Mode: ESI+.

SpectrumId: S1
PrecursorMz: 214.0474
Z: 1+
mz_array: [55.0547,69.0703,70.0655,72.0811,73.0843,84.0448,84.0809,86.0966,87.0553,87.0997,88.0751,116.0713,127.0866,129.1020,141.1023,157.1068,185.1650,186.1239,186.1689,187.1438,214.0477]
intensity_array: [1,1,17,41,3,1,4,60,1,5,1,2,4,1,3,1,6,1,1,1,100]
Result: Ion formula probably C10H9NNaO3+. The call may need more than this one scan. Retention time: 2.4 min.

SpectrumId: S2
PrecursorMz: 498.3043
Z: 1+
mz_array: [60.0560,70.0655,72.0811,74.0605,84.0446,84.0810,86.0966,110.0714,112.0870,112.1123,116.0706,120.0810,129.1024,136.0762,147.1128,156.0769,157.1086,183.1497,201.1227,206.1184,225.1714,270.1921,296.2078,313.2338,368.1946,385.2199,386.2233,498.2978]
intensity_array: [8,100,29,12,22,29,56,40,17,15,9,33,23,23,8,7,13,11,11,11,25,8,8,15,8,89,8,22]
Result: Fragments with one fitting formula: 157.1086 C6H13N4O+, 156.0769 C6H10N3O2+, 147.1128 C6H15N2O2+, 136.0762 C8H10NO+, 129.1024 C6H13N2O+, 120.0810 C8H10N+, 116.0706 C5H10NO2+, 112.1123 C7H14N+, 112.0870 C5H10N3+, 110.0714 C5H8N3+, 86.0966 C5H12N+, 84.0810 C5H10N+, 84.0446 C4H6NO+, 74.0605 C3H8NO+, 72.0811 C4H10N+, 70.0655 C4H8N+. Often a marker: 136.0762 (tyrosine immonium), 120.0810 (phenylalanine immonium), 110.0714 (histidine immonium); isomers are possible. Retention time: 2.4 min.

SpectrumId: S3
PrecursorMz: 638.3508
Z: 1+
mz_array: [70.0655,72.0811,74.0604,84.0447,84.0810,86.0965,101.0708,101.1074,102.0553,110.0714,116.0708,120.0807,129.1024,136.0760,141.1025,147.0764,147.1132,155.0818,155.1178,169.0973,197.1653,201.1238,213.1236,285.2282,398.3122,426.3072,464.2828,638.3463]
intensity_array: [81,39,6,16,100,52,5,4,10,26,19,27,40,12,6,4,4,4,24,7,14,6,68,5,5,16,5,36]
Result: Ion formula probably C27H49N7NaO9+. Another ion of the same compound would help confirm this. Retention time: 2.4 min.
Annotated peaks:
- m/z 638.3463 C27H49N7NaO9+ precursor
- m/z 285.2282 C14H29N4O2+
- m/z 213.1236 C10H17N2O3+
- m/z 201.1238 C9H17N2O3+
- m/z 197.1653 C11H21N2O+
- m/z 169.0973 C8H13N2O2+
- m/z 155.1178 C8H15N2O+
- m/z 155.0818 C7H11N2O2+
- m/z 147.1132 C6H15N2O2+
- m/z 141.1025 C7H13N2O+
- m/z 136.0760 C8H10NO+
- m/z 129.1024 C6H13N2O+
- m/z 120.0807 C8H10N+
- m/z 116.0708 C5H10NO2+
- m/z 110.0714 C5H8N3+
- m/z 102.0553 C4H8NO2+
- m/z 101.1074 C5H13N2+
- m/z 101.0708 C4H9N2O+
- m/z 86.0965 C5H12N+
- m/z 84.0810 C5H10N+
- m/z 84.0447 C4H6NO+
- m/z 74.0604 C3H8NO+
- m/z 72.0811 C4H10N+
- m/z 70.0655 C4H8N+

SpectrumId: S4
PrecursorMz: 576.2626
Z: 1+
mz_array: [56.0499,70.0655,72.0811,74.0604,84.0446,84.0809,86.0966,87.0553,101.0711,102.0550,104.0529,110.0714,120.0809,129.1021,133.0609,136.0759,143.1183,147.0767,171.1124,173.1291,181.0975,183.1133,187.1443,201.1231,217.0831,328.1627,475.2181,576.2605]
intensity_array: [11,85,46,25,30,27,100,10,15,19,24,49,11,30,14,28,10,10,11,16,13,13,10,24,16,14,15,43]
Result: Fragments with one fitting formula: 147.0767 C5H11N2O3+, 143.1183 C7H15N2O+, 136.0759 C8H10NO+, 120.0809 C8H10N+, 110.0714 C5H8N3+, 102.0550 C4H8NO2+, 101.0711 C4H9N2O+, 87.0553 C3H7N2O+, 86.0966 C5H12N+, 84.0809 C5H10N+, 84.0446 C4H6NO+, 74.0604 C3H8NO+, 72.0811 C4H10N+, 70.0655 C4H8N+, 56.0499 C3H6N+. Often a marker: 136.0759 (tyrosine immonium), 110.0714 (histidine immonium), 86.0966 (leucine or isoleucine immonium); isomers are possible. Retention time: 2.4 min.

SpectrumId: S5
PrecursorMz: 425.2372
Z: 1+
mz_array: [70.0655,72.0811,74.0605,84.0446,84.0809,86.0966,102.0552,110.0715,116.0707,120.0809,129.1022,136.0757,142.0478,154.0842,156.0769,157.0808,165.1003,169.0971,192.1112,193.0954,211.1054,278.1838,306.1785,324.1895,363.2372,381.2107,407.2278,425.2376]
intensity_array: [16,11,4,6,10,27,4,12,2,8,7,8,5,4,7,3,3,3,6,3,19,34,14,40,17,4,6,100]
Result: C18H34N4NaO6+; most likely C18H34N4O6 as [M+Na]+. No structure assigned. Retention time: 2.4 min.
Annotated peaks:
- m/z 425.2376 C18H34N4NaO6+ precursor
- m/z 407.2278 C18H32N4NaO5+ (H2O lost)
- m/z 381.2107 C16H30N4NaO5+ (C2H4O lost)
- m/z 363.2372 C17H32N4NaO3+ (CH2O3 lost)
- m/z 324.1895 C14H27N3NaO4+
- m/z 306.1785 C14H25N3NaO3+
- m/z 278.1838 C13H25N3NaO2+
- m/z 211.1054 C8H16N2NaO3+
- m/z 193.0954 C8H14N2NaO2+
- m/z 192.1112 C8H15N3NaO+
- m/z 169.0971 C8H13N2O2+
- m/z 165.1003 C7H14N2NaO+
- m/z 156.0769 C6H10N3O2+
- m/z 154.0842 C6H13NNaO2+
- m/z 142.0478 C4H9NNaO3+
- m/z 136.0757 C8H10NO+
- m/z 129.1022 C6H13N2O+
- m/z 120.0809 C8H10N+
- m/z 116.0707 C5H10NO2+
- m/z 110.0715 C5H8N3+
- m/z 102.0552 C4H8NO2+
- m/z 86.0966 C5H12N+
- m/z 84.0809 C5H10N+
- m/z 84.0446 C4H6NO+
- m/z 74.0605 C3H8NO+
- m/z 72.0811 C4H10N+
- m/z 70.0655 C4H8N+

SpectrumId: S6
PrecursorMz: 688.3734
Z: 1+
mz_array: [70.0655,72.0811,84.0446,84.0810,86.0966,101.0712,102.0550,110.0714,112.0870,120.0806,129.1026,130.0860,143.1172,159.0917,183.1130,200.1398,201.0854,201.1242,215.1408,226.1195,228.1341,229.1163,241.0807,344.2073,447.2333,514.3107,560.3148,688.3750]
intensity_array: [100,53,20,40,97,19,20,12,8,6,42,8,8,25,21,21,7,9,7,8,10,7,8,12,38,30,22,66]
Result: C30H51N9NaO8+; most likely C30H51N9O8 as [M+Na]+. No structure assigned. Another ion of the same compound would help confirm this. Retention time: 2.4 min.
Annotated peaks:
- m/z 688.3750 C30H51N9NaO8+ precursor
- m/z 228.1341 C10H18N3O3+
- m/z 215.1408 C13H20NaO+
- m/z 200.1398 C9H18N3O2+
- m/z 183.1130 C9H15N2O2+
- m/z 159.0917 C10H11N2+
- m/z 143.1172 C7H15N2O+
- m/z 130.0860 C6H12NO2+
- m/z 129.1026 C6H13N2O+
- m/z 120.0806 C8H10N+
- m/z 112.0870 C5H10N3+
- m/z 110.0714 C5H8N3+
- m/z 102.0550 C4H8NO2+
- m/z 101.0712 C4H9N2O+
- m/z 86.0966 C5H12N+
- m/z 84.0810 C5H10N+
- m/z 84.0446 C4H6NO+
- m/z 72.0811 C4H10N+
- m/z 70.0655 C4H8N+

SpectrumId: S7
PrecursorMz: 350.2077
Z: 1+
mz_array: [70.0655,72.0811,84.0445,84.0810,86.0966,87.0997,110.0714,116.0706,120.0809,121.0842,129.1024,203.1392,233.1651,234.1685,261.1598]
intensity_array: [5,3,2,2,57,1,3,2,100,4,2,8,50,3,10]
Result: [M+H]+ of C18H27N3O4; a weak lead is Phe-Ile-Ala, CCC(C)C(NC(=O)C(N)Cc1ccccc1)C(=O)NC(C)C(=O)O or something close to it. Class: Polypeptides. Retention time: 2.4 min.
Annotated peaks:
- m/z 261.1598 C15H21N2O2+ (C3H7NO2 lost)
- m/z 233.1651 C14H21N2O+
- m/z 203.1392 C9H19N2O3+
- m/z 120.0809 C8H10N+
- m/z 86.0966 C5H12N+
- m/z 70.0655 C4H8N+
Structure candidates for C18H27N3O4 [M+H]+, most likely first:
- Phe-Ile-Ala, CCC(C)C(NC(=O)C(N)Cc1ccccc1)C(=O)NC(C)C(=O)O 0.07
- Leu-Phe-Ala, CC(C)CC(N)C(=O)NC(Cc1ccccc1)C(=O)NC(C)C(=O)O 0.06
- Ile-Phe-Ala, CCC(C)C(N)C(=O)NC(Cc1ccccc1)C(=O)NC(C)C(=O)O 0.04
- Phe-Ala-Ile, CCC(C)C(NC(=O)C(C)NC(=O)C(N)Cc1ccccc1)C(=O)O 0.03
- none of these 0.80

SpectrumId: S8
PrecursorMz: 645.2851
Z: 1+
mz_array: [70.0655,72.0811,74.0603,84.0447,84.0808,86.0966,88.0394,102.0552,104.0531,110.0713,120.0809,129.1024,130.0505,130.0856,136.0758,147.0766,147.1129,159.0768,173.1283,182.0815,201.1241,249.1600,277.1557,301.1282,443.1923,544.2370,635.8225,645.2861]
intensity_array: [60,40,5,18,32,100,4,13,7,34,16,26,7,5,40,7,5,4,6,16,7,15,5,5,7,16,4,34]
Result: C28H42N6NaO10+; most likely C28H42N6O10 as [M+Na]+. No structure assigned. Another ion of the same compound would help confirm this. Retention time: 2.5 min.
Annotated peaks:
- m/z 645.2861 C28H42N6NaO10+ precursor
- m/z 544.2370 C24H35N5NaO8+
- m/z 249.1600 C14H21N2O2+
- m/z 201.1241 C9H17N2O3+
- m/z 182.0815 C9H12NO3+
- m/z 173.1283 C8H17N2O2+
- m/z 159.0768 C6H11N2O3+
- m/z 147.1129 C6H15N2O2+
- m/z 147.0766 C5H11N2O3+
- m/z 136.0758 C8H10NO+
- m/z 130.0856 C6H12NO2+
- m/z 130.0505 C5H8NO3+
- m/z 129.1024 C6H13N2O+
- m/z 120.0809 C8H10N+
- m/z 110.0713 C5H8N3+
- m/z 102.0552 C4H8NO2+
- m/z 88.0394 C3H6NO2+
- m/z 86.0966 C5H12N+
- m/z 84.0808 C5H10N+
- m/z 84.0447 C4H6NO+
- m/z 74.0603 C3H8NO+
- m/z 72.0811 C4H10N+
- m/z 70.0655 C4H8N+

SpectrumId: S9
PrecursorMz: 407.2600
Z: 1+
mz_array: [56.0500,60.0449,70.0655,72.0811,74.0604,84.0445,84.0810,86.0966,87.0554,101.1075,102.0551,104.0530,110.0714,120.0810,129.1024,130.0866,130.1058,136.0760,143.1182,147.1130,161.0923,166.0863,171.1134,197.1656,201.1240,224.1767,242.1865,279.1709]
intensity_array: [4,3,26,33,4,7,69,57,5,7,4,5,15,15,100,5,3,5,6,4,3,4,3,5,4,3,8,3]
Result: Fragments with one fitting formula: 143.1182 C7H15N2O+, 130.0866 C6H12NO2+, 129.1024 C6H13N2O+, 120.0810 C8H10N+, 110.0714 C5H8N3+, 101.1075 C5H13N2+, 87.0554 C3H7N2O+, 86.0966 C5H12N+, 84.0810 C5H10N+, 84.0445 C4H6NO+, 72.0811 C4H10N+, 70.0655 C4H8N+. Often a marker: 86.0966 (leucine or isoleucine immonium), 84.0810 (lysine or pipecolate immonium), 70.0655 (proline immonium); isomers are possible. Retention time: 2.5 min.

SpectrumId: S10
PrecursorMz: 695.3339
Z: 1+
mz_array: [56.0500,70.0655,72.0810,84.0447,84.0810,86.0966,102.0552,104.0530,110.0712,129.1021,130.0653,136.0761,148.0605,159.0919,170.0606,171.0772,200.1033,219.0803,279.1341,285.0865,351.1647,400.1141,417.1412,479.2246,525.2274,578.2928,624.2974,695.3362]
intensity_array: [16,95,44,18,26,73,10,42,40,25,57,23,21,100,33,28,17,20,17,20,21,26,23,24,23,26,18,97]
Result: Ion formula probably C28H48N8NaO11+. Another ion of the same compound would help confirm this. Retention time: 2.5 min.
Annotated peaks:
- m/z 695.3362 C28H48N8NaO11+ precursor
- m/z 417.1412 C18H25O11+
- m/z 219.0803 C16H11O+
- m/z 200.1033 C8H14N3O3+
- m/z 171.0772 C7H11N2O3+
- m/z 170.0606 C11H8NO+
- m/z 159.0919 C10H11N2+
- m/z 136.0761 C8H10NO+
- m/z 130.0653 C9H8N+
- m/z 129.1021 C6H13N2O+
- m/z 110.0712 C5H8N3+
- m/z 102.0552 C4H8NO2+
- m/z 86.0966 C5H12N+
- m/z 84.0810 C5H10N+
- m/z 84.0447 C4H6NO+
- m/z 72.0810 C4H10N+
- m/z 70.0655 C4H8N+
- m/z 56.0500 C3H6N+

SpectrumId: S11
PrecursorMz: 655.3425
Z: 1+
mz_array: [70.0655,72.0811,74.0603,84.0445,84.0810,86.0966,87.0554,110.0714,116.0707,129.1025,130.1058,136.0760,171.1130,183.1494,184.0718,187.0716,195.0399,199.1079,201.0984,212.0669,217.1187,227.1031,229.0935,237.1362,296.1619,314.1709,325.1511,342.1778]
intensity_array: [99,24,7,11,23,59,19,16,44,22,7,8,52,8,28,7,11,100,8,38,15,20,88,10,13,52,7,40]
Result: Ion formula probably C28H47N8O10+. Retention time: 2.5 min.
Annotated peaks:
- m/z 314.1709 C14H24N3O5+
- m/z 237.1362 C13H19NO3+•
- m/z 229.0935 C8H13N4O4+
- m/z 217.1187 C9H17N2O4+
- m/z 212.0669 C8H10N3O4+
- m/z 201.0984 C7H13N4O3+
- m/z 199.1079 C9H15N2O3+
- m/z 195.0399 C8H7N2O4+
- m/z 187.0716 C7H11N2O4+
- m/z 184.0718 C7H10N3O3+
- m/z 183.1494 C10H19N2O+
- m/z 171.1130 C8H15N2O2+
- m/z 136.0760 C8H10NO+
- m/z 129.1025 C6H13N2O+
- m/z 116.0707 C5H10NO2+
- m/z 110.0714 C5H8N3+
- m/z 87.0554 C3H7N2O+
- m/z 86.0966 C5H12N+
- m/z 84.0810 C5H10N+
- m/z 84.0445 C4H6NO+
- m/z 74.0603 C3H8NO+
- m/z 72.0811 C4H10N+
- m/z 70.0655 C4H8N+

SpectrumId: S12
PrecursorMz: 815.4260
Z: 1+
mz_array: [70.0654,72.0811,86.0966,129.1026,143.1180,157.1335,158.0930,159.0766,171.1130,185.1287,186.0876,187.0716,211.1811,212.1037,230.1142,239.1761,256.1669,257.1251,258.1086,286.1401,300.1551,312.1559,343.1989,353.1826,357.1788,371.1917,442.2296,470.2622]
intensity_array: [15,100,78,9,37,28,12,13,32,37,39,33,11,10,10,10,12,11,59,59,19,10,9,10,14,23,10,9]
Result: Fragments with one fitting formula: 159.0766 C6H11N2O3+, 143.1180 C7H15N2O+, 129.1026 C6H13N2O+, 86.0966 C5H12N+, 72.0811 C4H10N+, 70.0654 C4H8N+. Often a marker: 86.0966 (leucine or isoleucine immonium); isomers are possible. Retention time: 2.5 min.

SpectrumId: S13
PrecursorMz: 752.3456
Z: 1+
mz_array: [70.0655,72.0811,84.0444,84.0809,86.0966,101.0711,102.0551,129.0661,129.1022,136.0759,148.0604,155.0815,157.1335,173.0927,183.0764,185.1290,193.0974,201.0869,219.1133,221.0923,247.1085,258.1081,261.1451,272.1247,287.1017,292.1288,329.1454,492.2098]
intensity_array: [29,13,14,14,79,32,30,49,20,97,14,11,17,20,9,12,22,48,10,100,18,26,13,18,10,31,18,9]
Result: C33H50N7O13+; most likely C33H49N7O13 as [M+H]+. No structure assigned. Retention time: 2.5 min.
Annotated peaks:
- m/z 292.1288 C14H18N3O4+
- m/z 258.1081 C10H16N3O5+
- m/z 247.1085 C13H15N2O3+
- m/z 221.0923 C11H13N2O3+
- m/z 219.1133 C12H15N2O2+
- m/z 201.0869 C8H13N2O4+
- m/z 193.0974 C10H13N2O2+
- m/z 185.1290 C9H17N2O2+
- m/z 183.0764 C8H11N2O3+
- m/z 173.0927 C7H13N2O3+
- m/z 157.1335 C8H17N2O+
- m/z 155.0815 C7H11N2O2+
- m/z 148.0604 C5H10NO4+
- m/z 136.0759 C8H10NO+
- m/z 129.1022 C6H13N2O+
- m/z 129.0661 C5H9N2O2+
- m/z 102.0551 C4H8NO2+
- m/z 101.0711 C4H9N2O+
- m/z 86.0966 C5H12N+
- m/z 84.0809 C5H10N+
- m/z 84.0444 C4H6NO+
- m/z 72.0811 C4H10N+
- m/z 70.0655 C4H8N+
Structure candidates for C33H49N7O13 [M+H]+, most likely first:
- CC(C)CC(NC(=O)C(C)NC(=O)C(CCC(=O)O)NC(=O)C(C)NC(=O)CNC(=O)C(N)Cc1ccc(O)cc1)C(=O)NC(CCC(=O)O)C(=O)O (in silico) 0.07
- CCC(C)C(NC(=O)C(C)NC(=O)C(CCC(=O)O)NC(=O)C(C)NC(=O)CNC(=O)C(N)Cc1ccc(O)cc1)C(=O)NC(CCC(=O)O)C(=O)O (in silico) 0.03
- none of these 0.90

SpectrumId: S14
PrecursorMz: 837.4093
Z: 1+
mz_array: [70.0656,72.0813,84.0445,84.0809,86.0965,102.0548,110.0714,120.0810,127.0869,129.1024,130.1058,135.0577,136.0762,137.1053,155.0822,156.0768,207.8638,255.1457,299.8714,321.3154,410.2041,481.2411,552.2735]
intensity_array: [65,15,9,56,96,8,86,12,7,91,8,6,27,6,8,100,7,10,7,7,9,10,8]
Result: Fragments with one fitting formula: 156.0768 C6H10N3O2+, 136.0762 C8H10NO+, 129.1024 C6H13N2O+, 127.0869 C6H11N2O+, 120.0810 C8H10N+, 110.0714 C5H8N3+, 102.0548 C4H8NO2+, 86.0965 C5H12N+, 84.0809 C5H10N+, 84.0445 C4H6NO+, 72.0813 C4H10N+, 70.0656 C4H8N+. Often a marker: 136.0762 (tyrosine immonium), 110.0714 (histidine immonium), 86.0965 (leucine or isoleucine immonium); isomers are possible. Retention time: 2.5 min.

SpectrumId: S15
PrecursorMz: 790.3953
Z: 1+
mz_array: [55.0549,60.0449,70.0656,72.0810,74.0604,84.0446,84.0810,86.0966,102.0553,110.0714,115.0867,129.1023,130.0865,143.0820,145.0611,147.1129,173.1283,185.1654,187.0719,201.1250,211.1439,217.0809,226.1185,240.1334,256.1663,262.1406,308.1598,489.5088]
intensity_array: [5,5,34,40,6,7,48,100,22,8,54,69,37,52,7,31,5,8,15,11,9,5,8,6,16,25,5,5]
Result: Fragments with one fitting formula: 147.1129 C6H15N2O2+, 145.0611 C5H9N2O3+, 143.0820 C6H11N2O2+, 130.0865 C6H12NO2+, 115.0867 C5H11N2O+, 110.0714 C5H8N3+, 102.0553 C4H8NO2+, 86.0966 C5H12N+, 84.0810 C5H10N+, 84.0446 C4H6NO+, 74.0604 C3H8NO+, 72.0810 C4H10N+, 70.0656 C4H8N+. Often a marker: 86.0966 (leucine or isoleucine immonium), 84.0810 (lysine or pipecolate immonium), 70.0656 (proline immonium); isomers are possible. Retention time: 2.5 min.

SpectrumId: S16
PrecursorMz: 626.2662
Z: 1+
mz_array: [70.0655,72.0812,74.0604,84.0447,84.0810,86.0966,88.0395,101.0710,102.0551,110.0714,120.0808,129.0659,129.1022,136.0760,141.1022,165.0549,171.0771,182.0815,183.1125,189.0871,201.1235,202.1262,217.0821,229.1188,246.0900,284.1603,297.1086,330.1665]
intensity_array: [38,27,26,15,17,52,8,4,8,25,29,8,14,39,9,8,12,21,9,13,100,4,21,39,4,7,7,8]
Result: [M+H]+ of C27H39N5O12; a weak lead is CC(C)CC(NC(=O)C(N)CC(=O)O)C(=O)NC(C(=O)NC(CC(=O)O)C(=O)NC(Cc1ccc(O)cc1)C(=O)O)C(C)O or something close to it. Retention time: 2.5 min.
Annotated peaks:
- m/z 330.1665 C14H24N3O6+
- m/z 297.1086 C13H17N2O6+
- m/z 284.1603 C13H22N3O4+
- m/z 229.1188 C10H17N2O4+
- m/z 217.0821 C8H13N2O5+
- m/z 201.1235 C9H17N2O3+
- m/z 189.0871 C7H13N2O4+
- m/z 183.1125 C9H15N2O2+
- m/z 182.0815 C9H12NO3+
- m/z 171.0771 C7H11N2O3+
- m/z 165.0549 C9H9O3+
- m/z 141.1022 C7H13N2O+
- m/z 136.0760 C8H10NO+
- m/z 129.1022 C6H13N2O+
- m/z 129.0659 C5H9N2O2+
- m/z 120.0808 C8H10N+
- m/z 110.0714 C5H8N3+
- m/z 102.0551 C4H8NO2+
- m/z 101.0710 C4H9N2O+
- m/z 88.0395 C3H6NO2+
- m/z 86.0966 C5H12N+
- m/z 84.0810 C5H10N+
- m/z 84.0447 C4H6NO+
- m/z 74.0604 C3H8NO+
- m/z 72.0812 C4H10N+
- m/z 70.0655 C4H8N+
Structure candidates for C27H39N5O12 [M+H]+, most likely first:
- CC(C)CC(NC(=O)C(N)CC(=O)O)C(=O)NC(C(=O)NC(CC(=O)O)C(=O)NC(Cc1ccc(O)cc1)C(=O)O)C(C)O 0.52
- none of these 0.48

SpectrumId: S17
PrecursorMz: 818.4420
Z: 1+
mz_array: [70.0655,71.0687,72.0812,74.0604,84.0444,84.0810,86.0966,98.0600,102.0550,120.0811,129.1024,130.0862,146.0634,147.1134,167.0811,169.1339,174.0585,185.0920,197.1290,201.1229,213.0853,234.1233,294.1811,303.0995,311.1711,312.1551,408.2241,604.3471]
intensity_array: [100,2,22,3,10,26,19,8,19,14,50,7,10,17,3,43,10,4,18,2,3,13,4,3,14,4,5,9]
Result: [M+H]+ of C38H59N9O11; a weak lead is CC(C)C(N)C(=O)NC(CC(=O)O)C(=O)N1CCCC1C(=O)NC(C(=O)NC(CC(N)=O)C(=O)NC(Cc1ccccc1)C(=O)NC(CCCCN)C(=O)O)C(C)C or something close to it. Retention time: 2.6 min.
Annotated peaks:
- m/z 234.1233 C12H16N3O2+
- m/z 197.1290 C10H17N2O2+
- m/z 185.0920 C8H13N2O3+
- m/z 169.1339 C9H17N2O+
- m/z 147.1134 C6H15N2O2+
- m/z 130.0862 C6H12NO2+
- m/z 129.1024 C6H13N2O+
- m/z 120.0811 C8H10N+
- m/z 102.0550 C4H8NO2+
- m/z 98.0600 C5H8NO+
- m/z 86.0966 C5H12N+
- m/z 84.0810 C5H10N+
- m/z 84.0444 C4H6NO+
- m/z 72.0812 C4H10N+
- m/z 70.0655 C4H8N+
Structure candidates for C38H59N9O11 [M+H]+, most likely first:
- CC(C)C(N)C(=O)NC(CC(=O)O)C(=O)N1CCCC1C(=O)NC(C(=O)NC(CC(N)=O)C(=O)NC(Cc1ccccc1)C(=O)NC(CCCCN)C(=O)O)C(C)C 0.60
- none of these 0.40

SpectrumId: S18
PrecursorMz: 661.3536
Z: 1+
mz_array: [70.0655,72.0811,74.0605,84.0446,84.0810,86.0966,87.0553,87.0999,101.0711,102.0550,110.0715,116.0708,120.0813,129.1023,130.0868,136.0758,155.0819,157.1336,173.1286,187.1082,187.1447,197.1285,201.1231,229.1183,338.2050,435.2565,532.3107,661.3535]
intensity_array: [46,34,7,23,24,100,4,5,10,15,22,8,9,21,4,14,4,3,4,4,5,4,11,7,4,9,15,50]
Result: Ion formula probably C30H50N6NaO9+. Retention time: 2.6 min.
Annotated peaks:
- m/z 661.3535 C30H50N6NaO9+ precursor
- m/z 532.3107 C25H43N5NaO6+
- m/z 201.1231 C9H17N2O3+
- m/z 187.1447 C9H19N2O2+
- m/z 173.1286 C8H17N2O2+
- m/z 136.0758 C8H10NO+
- m/z 129.1023 C6H13N2O+
- m/z 120.0813 C8H10N+
- m/z 116.0708 C5H10NO2+
- m/z 110.0715 C5H8N3+
- m/z 102.0550 C4H8NO2+
- m/z 101.0711 C4H9N2O+
- m/z 86.0966 C5H12N+
- m/z 84.0810 C5H10N+
- m/z 84.0446 C4H6NO+
- m/z 74.0605 C3H8NO+
- m/z 72.0811 C4H10N+
- m/z 70.0655 C4H8N+

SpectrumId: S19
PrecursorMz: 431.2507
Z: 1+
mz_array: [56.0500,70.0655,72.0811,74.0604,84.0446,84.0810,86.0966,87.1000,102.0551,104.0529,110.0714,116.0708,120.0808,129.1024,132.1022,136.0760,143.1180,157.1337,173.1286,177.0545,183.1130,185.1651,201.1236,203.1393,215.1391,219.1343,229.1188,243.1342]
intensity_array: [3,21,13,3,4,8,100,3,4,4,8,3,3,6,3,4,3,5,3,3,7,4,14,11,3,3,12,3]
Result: [M+H]+ of C19H34N4O7; a weak lead is CCC(C)C(N)C(=O)NC(C)C(=O)NC(C(=O)NC(CCC(=O)O)C(=O)O)C(C)C or something close to it. Retention time: 2.6 min.
Annotated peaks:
- m/z 229.1188 C10H17N2O4+
- m/z 203.1393 C9H19N2O3+
- m/z 201.1236 C9H17N2O3+
- m/z 183.1130 C9H15N2O2+
- m/z 157.1337 C8H17N2O+
- m/z 136.0760 C8H10NO+
- m/z 129.1024 C6H13N2O+
- m/z 110.0714 C5H8N3+
- m/z 86.0966 C5H12N+
- m/z 84.0810 C5H10N+
- m/z 84.0446 C4H6NO+
- m/z 72.0811 C4H10N+
- m/z 70.0655 C4H8N+

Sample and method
Species: Mus musculus
Mass spectrometer: Q Exactive
Study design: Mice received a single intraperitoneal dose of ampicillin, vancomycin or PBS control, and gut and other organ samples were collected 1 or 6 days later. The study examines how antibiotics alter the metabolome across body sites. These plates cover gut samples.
Material: colon
Extract: methanol-water (1:1)
Method: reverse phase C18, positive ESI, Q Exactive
Dataset: ABX 3D Mouse Plates 1-16
Tags: 3DMouse
Accession: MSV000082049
